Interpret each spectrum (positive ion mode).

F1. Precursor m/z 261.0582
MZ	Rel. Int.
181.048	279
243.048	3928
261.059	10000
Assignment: C8H14NaO8+; most likely C8H14O8 as [M+Na]+. No structure assigned. This scan alone may not settle the call. (p = 0.89). tR 105 s.
Assigned peaks: 261.059 = C8H14NaO8+ (precursor); 243.048 = C8H12NaO7+ loss of H2O; 181.048 = C7H10NaO4+ loss of CH4O4

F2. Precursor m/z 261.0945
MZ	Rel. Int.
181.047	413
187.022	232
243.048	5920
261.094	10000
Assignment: Best ion formula, uncertain: C9H18NaO7+. Another ion of the same compound would help confirm this. tR 106 s.

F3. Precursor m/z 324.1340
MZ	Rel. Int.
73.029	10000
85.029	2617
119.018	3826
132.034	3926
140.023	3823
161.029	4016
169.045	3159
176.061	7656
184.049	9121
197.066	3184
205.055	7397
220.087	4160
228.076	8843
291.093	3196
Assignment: Fragments with one fitting formula: 85.029 C4H5O2+, 73.029 C3H5O2+. tR 106 s.

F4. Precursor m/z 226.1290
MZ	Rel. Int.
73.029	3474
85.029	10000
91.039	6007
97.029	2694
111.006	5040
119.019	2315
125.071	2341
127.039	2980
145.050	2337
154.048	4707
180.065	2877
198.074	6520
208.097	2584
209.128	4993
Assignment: Best ion formula, uncertain: C8H20NO6+. (p = 0.71). tR 107 s.
Assigned peaks: 145.050 = C6H9O4+ loss of C2H11NO2; 127.039 = C6H7O3+ loss of C2H13NO3; 97.029 = C5H5O2+; 91.039 = C3H7O3+; 85.029 = C4H5O2+; 73.029 = C3H5O2+

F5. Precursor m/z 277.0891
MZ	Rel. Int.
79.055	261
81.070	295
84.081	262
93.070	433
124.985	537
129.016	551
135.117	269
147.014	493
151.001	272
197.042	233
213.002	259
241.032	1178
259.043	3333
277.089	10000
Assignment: Fragments with one fitting formula: 135.117 C10H15+, 93.070 C7H9+, 84.081 C5H10N+, 81.070 C6H9+, 79.055 C6H7+. tR 108 s.

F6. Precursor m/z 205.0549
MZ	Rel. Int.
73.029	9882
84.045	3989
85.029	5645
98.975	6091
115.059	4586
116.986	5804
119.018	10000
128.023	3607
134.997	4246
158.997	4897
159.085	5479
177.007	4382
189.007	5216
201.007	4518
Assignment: Fragments with one fitting formula: 85.029 C4H5O2+, 73.029 C3H5O2+. tR 108 s.

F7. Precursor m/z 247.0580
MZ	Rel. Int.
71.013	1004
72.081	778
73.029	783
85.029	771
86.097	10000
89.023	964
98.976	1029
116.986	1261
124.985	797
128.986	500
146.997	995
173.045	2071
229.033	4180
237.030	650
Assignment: Fragments with one fitting formula: 89.023 C3H5O3+, 86.097 C5H12N+, 85.029 C4H5O2+, 73.029 C3H5O2+, 72.081 C4H10N+, 71.013 C3H3O2+. Commonly read as 86.097 (leucine or isoleucine immonium), though other structures fit. tR 109 s.

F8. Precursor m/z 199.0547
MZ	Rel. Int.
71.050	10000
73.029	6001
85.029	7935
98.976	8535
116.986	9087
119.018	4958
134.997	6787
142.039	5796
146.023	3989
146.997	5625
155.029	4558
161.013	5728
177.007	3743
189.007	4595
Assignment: Fragments with one fitting formula: 85.029 C4H5O2+, 73.029 C3H5O2+, 71.050 C4H7O+. tR 116 s.

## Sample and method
Source given for the study: Solanum lycopersicum
Instrument: Q Exactive
Study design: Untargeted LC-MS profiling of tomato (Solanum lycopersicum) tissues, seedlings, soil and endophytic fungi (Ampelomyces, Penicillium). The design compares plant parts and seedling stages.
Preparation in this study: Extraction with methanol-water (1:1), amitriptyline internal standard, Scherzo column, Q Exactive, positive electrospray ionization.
Extract: methanol-water (1:1)
Method: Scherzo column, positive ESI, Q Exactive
Title: Tomato Endophyte Positive Mode
Repository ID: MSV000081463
